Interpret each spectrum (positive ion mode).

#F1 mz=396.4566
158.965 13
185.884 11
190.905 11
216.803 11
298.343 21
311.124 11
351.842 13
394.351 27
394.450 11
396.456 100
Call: Best ion formula, uncertain: C27H58N+. Some main peaks are unassigned, so the spectrum may be mixed. It comes off at 546 s.

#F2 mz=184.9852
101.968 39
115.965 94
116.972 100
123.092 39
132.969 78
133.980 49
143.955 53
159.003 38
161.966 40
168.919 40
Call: Reads as inorganic or metal-containing ion. A better scan would help confirm this. It comes off at 547 s.

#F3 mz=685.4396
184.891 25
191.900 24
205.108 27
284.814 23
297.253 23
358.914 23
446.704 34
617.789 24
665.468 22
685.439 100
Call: The ion is C42H63NaO4P+. This ion alone may not settle the call. Some main peaks are unassigned, so the spectrum may be mixed. It comes off at 551 s.

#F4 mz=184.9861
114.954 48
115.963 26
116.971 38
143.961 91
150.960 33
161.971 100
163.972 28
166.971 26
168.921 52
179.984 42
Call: Reads as inorganic or metal-containing ion. It comes off at 552 s.

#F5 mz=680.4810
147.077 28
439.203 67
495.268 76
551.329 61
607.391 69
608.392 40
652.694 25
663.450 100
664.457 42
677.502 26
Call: [M+NH4]+ of C42H63O4P, probably Tris(2,4-di-tert-butylphenyl)phosphate, CC(C)(C)c1ccc(OP(=O)(Oc2ccc(C(C)(C)C)cc2C(C)(C)C)Oc2ccc(C(C)(C)C)cc2C(C)(C)C)c(C(C)(C)C)c1. It comes off at 555 s.

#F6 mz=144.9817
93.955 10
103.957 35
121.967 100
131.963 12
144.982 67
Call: Reads as iron adduct ion (FeC3H7NO2+). A better scan would help confirm this. It comes off at 556 s.

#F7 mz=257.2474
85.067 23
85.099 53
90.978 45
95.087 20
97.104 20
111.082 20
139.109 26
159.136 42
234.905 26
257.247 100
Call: Best ion formula, uncertain: C16H33O2+. Some main peaks are unassigned, so the spectrum may be mixed. It comes off at 562 s.

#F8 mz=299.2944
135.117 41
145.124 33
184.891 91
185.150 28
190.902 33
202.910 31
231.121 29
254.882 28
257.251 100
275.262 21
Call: Best ion formula, uncertain: C19H39O2+. Some main peaks are unassigned, so the spectrum may be mixed. It comes off at 565 s.

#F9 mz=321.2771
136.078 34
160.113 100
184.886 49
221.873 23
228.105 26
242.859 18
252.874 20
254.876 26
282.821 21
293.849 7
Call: Best ion formula, uncertain: C19H38NaO2+. This ion alone may not settle the call. Some main peaks are unassigned, so the spectrum may be mixed. It comes off at 565 s.

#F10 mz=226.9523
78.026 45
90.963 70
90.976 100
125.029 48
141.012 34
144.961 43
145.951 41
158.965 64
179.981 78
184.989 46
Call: Reads as inorganic or metal-containing ion. A better scan would help confirm this. It comes off at 567 s.

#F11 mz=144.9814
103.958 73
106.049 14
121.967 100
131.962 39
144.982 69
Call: Reads as iron adduct ion (FeC3H7NO2+). It comes off at 579 s.

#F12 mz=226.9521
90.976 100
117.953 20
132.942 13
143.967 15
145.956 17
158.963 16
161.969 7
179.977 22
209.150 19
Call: Reads as inorganic or metal-containing ion. A better scan would help confirm this. It comes off at 581 s.

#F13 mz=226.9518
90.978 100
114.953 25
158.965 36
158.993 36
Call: Reads as inorganic or metal-containing ion. A better scan would help confirm this. It comes off at 583 s.

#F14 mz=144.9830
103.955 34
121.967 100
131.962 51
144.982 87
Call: Reads as chromium adduct ion (CrC2H7NO3+). It comes off at 585 s.

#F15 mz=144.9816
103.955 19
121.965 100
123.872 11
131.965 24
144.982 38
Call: Reads as inorganic or metal-containing ion. It comes off at 588 s.

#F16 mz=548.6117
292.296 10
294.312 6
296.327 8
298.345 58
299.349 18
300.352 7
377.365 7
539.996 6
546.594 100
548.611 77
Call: Candidate ion formulas, none certain: C38H78N+ (score 0.26, explains 32%). It comes off at 591 s.

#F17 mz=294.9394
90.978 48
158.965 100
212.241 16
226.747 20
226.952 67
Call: Reads as salt cluster ion (C4O4F6Na3+). It comes off at 593 s.

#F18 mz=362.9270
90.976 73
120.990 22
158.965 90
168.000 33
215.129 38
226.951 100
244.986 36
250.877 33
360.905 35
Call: Reads as inorganic or metal-containing ion. It comes off at 593 s.

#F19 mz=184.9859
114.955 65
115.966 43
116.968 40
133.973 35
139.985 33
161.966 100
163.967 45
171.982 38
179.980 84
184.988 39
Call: Reads as inorganic or metal-containing ion. A better scan would help confirm this. It comes off at 595 s.

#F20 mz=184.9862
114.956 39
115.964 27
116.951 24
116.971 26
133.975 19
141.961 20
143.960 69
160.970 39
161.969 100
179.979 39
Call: Reads as inorganic or metal-containing ion. A better scan would help confirm this. It comes off at 600 s.

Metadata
Organism listed for the study: Homo sapiens
Acquired on: maXis
This injection: method: UPLC-Q-TOF maXis positive mode; material: personal beauty product
Data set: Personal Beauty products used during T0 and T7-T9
